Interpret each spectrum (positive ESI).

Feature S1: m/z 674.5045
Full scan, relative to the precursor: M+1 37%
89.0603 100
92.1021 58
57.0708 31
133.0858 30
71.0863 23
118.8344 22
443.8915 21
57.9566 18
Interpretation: Ion formula probably C33H72NO12+. Estimated probability 0.57. RT 1.4 min. Energy setting: 30.
Assigned peaks: 57.0708 C4H9+ | 71.0863 C5H11+ | 89.0603 C4H9O2+ | 133.0858 C6H13O3+

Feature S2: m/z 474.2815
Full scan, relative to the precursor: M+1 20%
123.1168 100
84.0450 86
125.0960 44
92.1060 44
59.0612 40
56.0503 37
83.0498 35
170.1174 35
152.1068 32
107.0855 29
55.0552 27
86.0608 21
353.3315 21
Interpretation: Tentative formulas, best first: C22H40N3O8+ 0.12. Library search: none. RT 1.3 min. Energy setting: 30.

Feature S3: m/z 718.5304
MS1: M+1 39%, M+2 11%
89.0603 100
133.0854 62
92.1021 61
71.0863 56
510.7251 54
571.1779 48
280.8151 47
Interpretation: Tentatively CCCCCCCCCCCOCCOCCOCCOCCOCCOCCOCCOCCOCCOCCOCCOCCO or a related isomer (C35H72O13, [M+NH4]+). Estimated probability 0.51. RT 1.4 min. Energy setting: 30.
Assigned peaks: 71.0863 C5H11+ | 89.0603 C4H9O2+ | 133.0854 C6H13O3+
Ranked candidates for C35H72O13 [M+NH4]+: CCCCCCCCCCCOCCOCCOCCOCCOCCOCCOCCOCCOCCOCCOCCOCCO, p=17% | CCCCCCOCCOCCOCCOCCOCCOCCOCCOCCOCCOCCOCCOCCOCC(C)CC, p=5% | none of these, p=78%

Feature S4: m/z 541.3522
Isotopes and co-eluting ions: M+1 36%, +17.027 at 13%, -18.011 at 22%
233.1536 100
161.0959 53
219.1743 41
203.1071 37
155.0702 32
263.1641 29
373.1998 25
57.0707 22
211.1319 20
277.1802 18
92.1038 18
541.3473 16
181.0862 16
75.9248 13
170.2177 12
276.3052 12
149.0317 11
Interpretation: Tentative formulas, best first: C33H49O6+ 0.74. Assuming C33H49O6+: fragment formulas: 277.1802 C17H25O3+, 263.1641 C16H23O3+, 233.1536 C15H21O2+, 219.1743 C15H23O+, 203.1071 C13H15O2+, 181.0862 C10H13O3+, 161.0959 C11H13O+, 155.0702 C8H11O3+, 57.0707 C4H9+. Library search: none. RT 1.4 min. Energy setting: 30.

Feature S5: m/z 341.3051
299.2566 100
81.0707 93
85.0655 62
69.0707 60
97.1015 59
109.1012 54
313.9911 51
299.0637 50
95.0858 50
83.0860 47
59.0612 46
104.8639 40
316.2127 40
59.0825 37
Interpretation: The ion is C21H41O3+. Estimated probability 0.90. The spectrum may be mixed. RT 1.4 min. Energy setting: 30.
Assigned peaks: 69.0707 C5H9+ | 81.0707 C6H9+ | 83.0860 C6H11+ | 85.0655 C5H9O+ | 95.0858 C7H11+ | 97.1015 C7H13+ | 109.1012 C8H13+

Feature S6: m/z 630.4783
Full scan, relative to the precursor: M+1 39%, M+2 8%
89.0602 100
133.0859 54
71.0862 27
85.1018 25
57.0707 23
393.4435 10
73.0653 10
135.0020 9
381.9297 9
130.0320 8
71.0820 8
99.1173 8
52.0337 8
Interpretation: Tentatively CCCCCCCCCCCOCCOCCOCCOCCOCCOCCOCCOCCOCCOCCO or a related isomer (C31H64O11, [M+NH4]+). Estimated probability 0.57. RT 1.4 min. Energy setting: 30.
Assigned peaks: 57.0707 C4H9+ | 71.0862 C5H11+ | 73.0653 C4H9O+ | 85.1018 C6H13+ | 89.0602 C4H9O2+ | 99.1173 C7H15+ | 133.0859 C6H13O3+
Ranked candidates for C31H64O11 [M+NH4]+: CCCCCCCCCCCOCCOCCOCCOCCOCCOCCOCCOCCOCCOCCO, p=57% | none of these, p=43%

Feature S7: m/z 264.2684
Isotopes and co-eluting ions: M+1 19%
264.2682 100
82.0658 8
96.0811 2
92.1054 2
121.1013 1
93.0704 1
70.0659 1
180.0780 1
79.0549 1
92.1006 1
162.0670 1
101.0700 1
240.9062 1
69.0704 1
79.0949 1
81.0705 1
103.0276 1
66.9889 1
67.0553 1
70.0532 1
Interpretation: Ion formula probably C18H34N+. Estimated probability 0.88. RT 1.4 min. Energy setting: 30.
Assigned peaks: 67.0553 C5H7+ | 69.0704 C5H9+ | 70.0659 C4H8N+ | 79.0549 C6H7+ | 81.0705 C6H9+ | 82.0658 C5H8N+ | 93.0704 C7H9+ | 96.0811 C6H10N+ | 121.1013 C9H13+ | 264.2682 C18H34N+ precursor
Ranked candidates for C18H33N [M+H]+: 5-[(E)-dec-2-enyl]-1,2,3,5,6,7,8,8a-octahydroindolizine, CCCCCCCC=CCC1CCCC2CCCN12, p=24% | 2-[(3E,5E)-dodeca-3,5-dienyl]-1-ethylpyrrolidine, CCCCCCC=CC=CCCC1CCCN1CC, p=6% | none of these, p=70%

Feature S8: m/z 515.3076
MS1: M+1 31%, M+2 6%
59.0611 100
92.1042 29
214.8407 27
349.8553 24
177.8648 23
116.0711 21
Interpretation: No formula scored well. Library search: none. RT 1.4 min. Energy setting: 30.

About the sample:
Organism or sample type: Homo sapiens
Mass spectrometer: Thermo Q Exactive Orbitrap
Extract: MeOH:MeCN:H2O (5:3:2)
Material: cultured CD34+-derived reticulocytes
Method: lipidomics, positive mode
Project: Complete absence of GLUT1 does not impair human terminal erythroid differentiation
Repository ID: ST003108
